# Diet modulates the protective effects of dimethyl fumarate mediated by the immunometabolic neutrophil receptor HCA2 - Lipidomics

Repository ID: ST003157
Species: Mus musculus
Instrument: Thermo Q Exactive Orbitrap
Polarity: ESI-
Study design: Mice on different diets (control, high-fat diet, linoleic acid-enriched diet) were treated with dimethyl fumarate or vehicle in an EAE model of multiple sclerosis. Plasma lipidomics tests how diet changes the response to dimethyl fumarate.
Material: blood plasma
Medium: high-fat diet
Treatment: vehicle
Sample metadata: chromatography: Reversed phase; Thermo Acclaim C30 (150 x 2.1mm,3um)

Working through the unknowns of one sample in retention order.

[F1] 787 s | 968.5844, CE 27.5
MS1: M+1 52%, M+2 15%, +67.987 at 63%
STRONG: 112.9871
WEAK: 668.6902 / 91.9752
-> Ion formula probably C49H86F3NO12P-. Another ion of the same compound would help confirm this.

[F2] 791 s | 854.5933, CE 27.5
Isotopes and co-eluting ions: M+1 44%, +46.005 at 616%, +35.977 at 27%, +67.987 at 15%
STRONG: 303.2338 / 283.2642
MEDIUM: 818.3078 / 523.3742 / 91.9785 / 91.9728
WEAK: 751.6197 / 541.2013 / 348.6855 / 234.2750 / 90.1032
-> A weak lead: PC 38:4, C46H84NO8P, [M+HCOO]-. A better scan would help confirm this.

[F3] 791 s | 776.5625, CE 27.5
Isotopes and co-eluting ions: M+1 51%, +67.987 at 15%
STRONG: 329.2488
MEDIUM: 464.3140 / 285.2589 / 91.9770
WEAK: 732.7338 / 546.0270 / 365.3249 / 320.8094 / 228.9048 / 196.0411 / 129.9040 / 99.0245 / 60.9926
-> Fragment formulas: 464.3140 C23H47NO6P-, 329.2488 C22H33O2-, 285.2589 C21H33-. Likely formula C45H80NO7P ([M-H]-, ion C45H79NO7P-). Likely class: Glycerophospholipids.

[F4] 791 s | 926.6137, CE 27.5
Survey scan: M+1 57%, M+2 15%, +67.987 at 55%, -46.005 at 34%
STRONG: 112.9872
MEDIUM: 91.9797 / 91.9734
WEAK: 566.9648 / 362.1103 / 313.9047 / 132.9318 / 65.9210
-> Ion formula probably C48H90NNaO12P-. Another ion of the same compound would help confirm this.

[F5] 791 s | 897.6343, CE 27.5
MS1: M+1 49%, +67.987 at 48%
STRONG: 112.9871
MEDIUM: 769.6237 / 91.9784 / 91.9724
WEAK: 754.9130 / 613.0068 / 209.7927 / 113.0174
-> Ion formula probably C47H91N2NaO10P-. Another ion of the same compound would help confirm this.

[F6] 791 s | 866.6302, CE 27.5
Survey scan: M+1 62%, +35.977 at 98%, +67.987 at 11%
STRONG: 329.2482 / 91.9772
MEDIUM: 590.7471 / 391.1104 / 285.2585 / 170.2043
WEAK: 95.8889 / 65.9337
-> Probably PC O-40:5, C48H88NO7P, as [M+HCOO]-.

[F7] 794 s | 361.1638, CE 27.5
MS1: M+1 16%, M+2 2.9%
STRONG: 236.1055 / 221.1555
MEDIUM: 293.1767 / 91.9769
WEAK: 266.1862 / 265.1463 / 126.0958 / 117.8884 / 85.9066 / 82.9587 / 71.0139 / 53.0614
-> Low-mass fragments fit 71.0139 C3H3O2-. Candidate ion formulas, none certain: C20H25O6-, score 0.30. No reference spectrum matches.

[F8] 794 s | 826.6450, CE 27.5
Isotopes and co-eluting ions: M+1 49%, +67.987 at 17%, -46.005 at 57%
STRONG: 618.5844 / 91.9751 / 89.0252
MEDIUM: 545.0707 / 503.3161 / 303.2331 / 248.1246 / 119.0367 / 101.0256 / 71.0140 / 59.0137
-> Ion formula probably C47H88NO10-. Another ion of the same compound would help confirm this.

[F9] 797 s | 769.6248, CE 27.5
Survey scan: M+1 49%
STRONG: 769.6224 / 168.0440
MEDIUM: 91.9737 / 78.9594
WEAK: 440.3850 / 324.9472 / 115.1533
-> Fragment formulas: 168.0440 C4H11NO4P-, 78.9594 O3P-. A weak lead: SM 39:2;O2, C44H87N2O6P, [M-H]-.

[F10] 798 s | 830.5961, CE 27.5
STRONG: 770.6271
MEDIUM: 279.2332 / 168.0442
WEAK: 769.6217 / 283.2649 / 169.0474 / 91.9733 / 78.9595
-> Composition C45H85NO10P-; not identified further. A better scan would help confirm this. Some main peaks are unassigned, so the spectrum may be mixed. The spectrum may be mixed.

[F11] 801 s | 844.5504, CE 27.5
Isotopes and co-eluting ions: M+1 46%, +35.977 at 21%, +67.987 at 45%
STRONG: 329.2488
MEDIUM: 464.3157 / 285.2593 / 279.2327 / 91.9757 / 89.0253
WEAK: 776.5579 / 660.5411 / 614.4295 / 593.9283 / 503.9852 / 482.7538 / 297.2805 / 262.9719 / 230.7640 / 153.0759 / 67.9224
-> A weak lead: PE O-40:6, C45H80NO7P, [M-H+HCOONa]-. Another ion of the same compound would help confirm this.

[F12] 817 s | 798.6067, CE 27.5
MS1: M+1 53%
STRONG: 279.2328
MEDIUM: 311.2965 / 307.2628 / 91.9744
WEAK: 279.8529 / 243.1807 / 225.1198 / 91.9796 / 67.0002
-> Likely formula C45H86NO8P ([M-H]-, ion C45H85NO8P-). Likely class: Glycerophospholipids. A better scan would help confirm this.
Possible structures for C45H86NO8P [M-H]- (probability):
CCCCCC=CCC=CCCCCCCCCCC(=O)OCC(COP(=O)(O)OCCN(C)C)OC(=O)CCCCCCCCCCCCCCCCC (21%)
CCCCCC=CCC=CCCCCCCCCCC(=O)OC(COC(=O)CCCCCCCCCCCCCCCCC)COP(=O)(O)OCCN(C)C (16%)
other (63%)

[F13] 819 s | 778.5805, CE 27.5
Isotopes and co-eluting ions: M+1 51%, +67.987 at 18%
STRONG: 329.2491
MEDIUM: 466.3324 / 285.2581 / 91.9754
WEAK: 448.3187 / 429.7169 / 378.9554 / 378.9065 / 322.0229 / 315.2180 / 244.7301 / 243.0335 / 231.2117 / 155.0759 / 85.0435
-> Formula: undetermined. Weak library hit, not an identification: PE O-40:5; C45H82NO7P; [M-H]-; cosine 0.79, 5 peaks.

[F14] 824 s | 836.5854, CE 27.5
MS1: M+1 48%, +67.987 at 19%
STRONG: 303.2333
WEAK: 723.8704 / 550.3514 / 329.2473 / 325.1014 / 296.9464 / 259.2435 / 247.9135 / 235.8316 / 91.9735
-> Likely formula C46H82NO7P ([M+HCOO]-, ion C47H83NO9P-). Likely class: Glycerophospholipids. A better scan would help confirm this.

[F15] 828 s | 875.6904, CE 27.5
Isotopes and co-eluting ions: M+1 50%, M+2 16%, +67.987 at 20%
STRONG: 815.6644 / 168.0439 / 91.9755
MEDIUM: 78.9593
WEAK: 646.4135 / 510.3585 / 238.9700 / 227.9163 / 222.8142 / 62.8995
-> Probably SM 42:1;O3, C47H95N2O7P, as [M+HCOO]-. A better scan would help confirm this.

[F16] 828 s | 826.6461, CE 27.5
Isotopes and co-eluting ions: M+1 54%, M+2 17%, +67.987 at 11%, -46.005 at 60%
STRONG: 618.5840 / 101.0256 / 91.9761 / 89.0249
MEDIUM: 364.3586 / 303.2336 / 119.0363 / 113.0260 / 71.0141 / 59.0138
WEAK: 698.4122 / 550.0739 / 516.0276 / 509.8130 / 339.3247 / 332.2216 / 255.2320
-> Ion formula probably C47H88NO10-. Another ion of the same compound would help confirm this.
